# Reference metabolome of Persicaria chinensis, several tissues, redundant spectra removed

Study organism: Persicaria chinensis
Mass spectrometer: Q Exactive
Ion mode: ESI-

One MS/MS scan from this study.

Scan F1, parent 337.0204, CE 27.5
149.0610; I=100
161.0247; I=29 [C9H5O3-]
161.0610; I=26
163.0403; I=38
193.0144; I=42 [C9H5O5-]
205.0508; I=52 [C11H9O4-]
219.0302; I=26 [C11H7O5-]
237.0408; I=43 [C11H9O6- loss of C3O4]
249.0407; I=45 [C12H9O6- loss of C2O4]
337.0201; I=29 [C14H9O10- precursor]
-> Ion C14H9O10-, likely [M-H]- of C14H10O10; structure open. Confidence 0.98.
Candidates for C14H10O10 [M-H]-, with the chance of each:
O=C(O)CC1C(=O)Oc2c(O)c(O)cc3c2C1C(C(=O)O)OC3=O (0.44)
O=C1CC(C(=O)O)C(c2c(C(=O)O)cc(O)c(O)c2O)C(=O)C1=O (0.06)
O=C(O)C=C(C(=O)O)C1c2c(O)cc(O)cc2C(=O)OC1C(=O)O (in silico) (0.03)
other (0.47)
